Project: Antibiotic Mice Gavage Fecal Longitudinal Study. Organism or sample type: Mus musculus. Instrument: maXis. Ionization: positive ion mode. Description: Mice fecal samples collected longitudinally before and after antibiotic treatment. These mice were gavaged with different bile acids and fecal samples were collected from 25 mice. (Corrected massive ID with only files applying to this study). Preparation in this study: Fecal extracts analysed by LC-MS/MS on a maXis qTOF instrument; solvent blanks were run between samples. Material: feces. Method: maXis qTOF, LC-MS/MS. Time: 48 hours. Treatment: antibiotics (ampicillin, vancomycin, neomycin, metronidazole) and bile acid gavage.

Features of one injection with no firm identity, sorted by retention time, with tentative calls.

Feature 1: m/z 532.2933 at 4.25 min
126.023	100
335.235	77	C24H31O+ (C2H15NO7S lost)
460.253	74	C26H38NO4S+ (H8O4 lost)
208.061	56	C10H10NO4+
478.264	53	C26H40NO5S+ (3 H2O lost)
243.133	39
337.253	37	C24H33O+ (C2H13NO7S lost)
462.272	34
480.271	25
120.081	25	C8H10N+
C26H46NO8S+; most likely C26H45NO8S as [M+H]+. No structure assigned.
Candidates for C26H45NO8S [M+H]+, with the chance of each: CC(CCC(=O)NCCS(=O)(=O)O)C1CCC2C3C(O)CC4C(O)C(O)CCC4(C)C3CC(O)C12C 5%; CC(CCC(=O)NCCS(=O)(=O)O)C1CCC2C3C(O)C(O)C4CC(O)CCC4(C)C3CC(O)C12C (in silico) 4%; CC(CCC(=O)NCCS(=O)(=O)O)C1CCC2(O)C3C(O)CC4CC(O)CC(O)C4(C)C3CCC12C 4%; something else 87%

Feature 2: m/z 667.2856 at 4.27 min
177.053	100	C10H9O3+
209.080	21	C11H13O4+
178.059	17
145.028	11	C9H5O2+
210.085	6
181.083	4
201.054	4
355.114	3
165.087	3
248.123	3
Tentative composition C35H43N2O11+.

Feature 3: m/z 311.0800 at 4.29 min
156.076	100	C6H10N3O2+ (C6H5NO2S lost)
108.045	93	C6H6NO+
173.057	24	C9H7N3O+•
92.049	23	C6H6N+
141.053	18	C7H9O3+ (C5H6N4OS lost)
157.080	17
156.010	15	C4H4N4OS+•
154.060	14	C6H8N3O2+ (C6H7NO2S lost)
157.048	12	C5H7N3O3+•
155.069	10
[M+H]+ of C12H14N4O4S, probably Sulfadimethoxine, COc1cc(NS(=O)(=O)c2ccc(N)cc2)nc(OC)n1.
Candidates for C12H14N4O4S [M+H]+, with the chance of each: Sulfadimethoxine, COc1cc(NS(=O)(=O)c2ccc(N)cc2)nc(OC)n1 73%; sulphamoprine, COc1cc(OC)nc(NS(=O)(=O)c2ccc(N)cc2)n1 9%; Sulfadoxine, COc1ncnc(NS(=O)(=O)c2ccc(N)cc2)c1OC 5%; something else 13%

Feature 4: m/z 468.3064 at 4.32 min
110.071	100	C5H8N3+
156.077	82	C6H10N3O2+
175.039	20	C10H7O3+
468.307	18	precursor
177.056	17	C13H7N+•
111.072	11
145.016	10
109.105	10
306.192	9	C14H28NO6+ (C10H14N2 lost)
128.074	9
Tentative composition C24H42N3O6+.

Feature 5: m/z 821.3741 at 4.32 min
177.053	100	C8H7N3O2+•
411.192	71	C23H27N2O5+
235.143	63	C13H19N2O2+
265.154	56	C14H21N2O3+
412.196	29
146.061	15
261.124	15	C14H17N2O3+
462.274	14	C28H36N3O3+
192.067	11	C13H8N2+•
236.146	11
Tentative composition C46H53N4O10+.

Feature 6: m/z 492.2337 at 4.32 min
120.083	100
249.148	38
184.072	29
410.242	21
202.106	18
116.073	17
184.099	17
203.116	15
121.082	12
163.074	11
No confident match or formula.

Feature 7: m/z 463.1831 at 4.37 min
463.183	100	precursor
177.051	22	C5H9N2O5+
116.072	18
172.131	15
120.082	15
227.189	12
133.100	11	C10H13+
145.025	11
248.128	10	C14H18NO3+
147.042	9	C7H8NaO2+
Tentatively Diferuloyl putrescine, COc1cc(C=CC(=O)NCCCCNC(=O)C=Cc2ccc(O)c(OC)c2)ccc1O (C24H28N2O6, [M+Na]+). This ion alone may not settle the call.

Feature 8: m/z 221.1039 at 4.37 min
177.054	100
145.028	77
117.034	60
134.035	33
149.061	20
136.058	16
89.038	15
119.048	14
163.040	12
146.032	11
Reads as calcium adduct ion (CaC6H19N3O3+).

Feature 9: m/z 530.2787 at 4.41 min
179.034	100	C9H7O4+
387.253	21	C24H35O4+ (C2H9NO4S lost)
126.021	15
388.260	10	C24H36O4+•
355.153	10
299.087	9
404.291	8
180.031	7	C5H10NO4S+
159.112	6
323.235	6	C23H31O+
Tentative composition C26H44NO8S+. This scan alone may not settle the call.

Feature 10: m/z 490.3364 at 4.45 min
490.340	100	precursor
293.210	71
85.029	53	C4H5O2+
247.205	45	C17H27O+
275.198	36
265.213	26
144.102	25	C7H14NO2+
107.087	23
147.116	20	C11H15+
135.117	19	C10H15+
Tentative composition C25H48NO8+.

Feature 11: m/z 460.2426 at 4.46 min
120.080	100	C8H10N+
170.118	40	C9H16NO2+
116.073	28
198.113	18	C13H14N2+•
84.044	14	C4H6NO+
107.088	13
102.057	12
119.086	9	C9H11+
263.140	9
121.084	9
C24H34N3O6+; most likely C24H33N3O6 as [M+H]+. No structure assigned. Class: Carboxylic acids and derivatives. This scan alone may not settle the call.

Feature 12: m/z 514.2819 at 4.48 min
126.023	100	C2H8NO3S+
335.238	52
227.141	46
177.056	40
319.245	28
317.230	27
159.116	25	C12H15+
208.066	24
197.133	22	C15H17+
145.100	21	C11H13+
C26H44NO7S+; most likely C26H43NO7S as [M+H]+. No structure assigned. Class: Steroids and steroid derivatives.
Candidates for C26H43NO7S [M+H]+, with the chance of each: 7-oxo-taurodeoxycholate, CC(CCC(=O)NCCS(=O)(=O)O)C1CCC2C3C(=O)CC4CC(O)CCC4(C)C3CC(O)C12C 14%; CC(CCC(=O)NCCS(=O)(=O)O)C1CCC23C4C(CC(O)C12C)C1(C)CCC(O)CC1CC43O 5%; CC(CCC(=O)NCCS(=O)(=O)O)C1CCC2C3C(O)CC4CC(=O)CCC4(C)C3CC(O)C12C 3%; something else 78%

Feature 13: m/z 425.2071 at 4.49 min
177.056	100	C13H7N+•
145.028	32	C9H5O2+
147.043	29	C9H7O2+
178.054	8
149.061	8
135.044	6	C8H7O2+
138.054	5	C7H8NO2+
175.111	5	C12H15O+
211.121	5
173.129	5	C8H17N2O2+
C24H29N2O5+; most likely C24H28N2O5 as [M+H]+. No structure assigned.

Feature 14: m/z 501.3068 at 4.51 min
245.164	100	C15H21N2O+
217.169	77	C14H21N2+
273.158	33	C16H21N2O2+
126.023	28
134.097	26	C9H12N+
116.069	25
201.163	23	C15H21+
208.061	22	C13H8N2O+•
98.098	17
218.174	17
C27H41N4O5+; most likely C27H40N4O5 as [M+H]+. No structure assigned. This scan alone may not settle the call.

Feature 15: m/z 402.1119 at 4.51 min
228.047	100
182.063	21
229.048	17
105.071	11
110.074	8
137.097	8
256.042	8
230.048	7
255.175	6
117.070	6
Low-mass fragments fit 117.070 C9H9+.
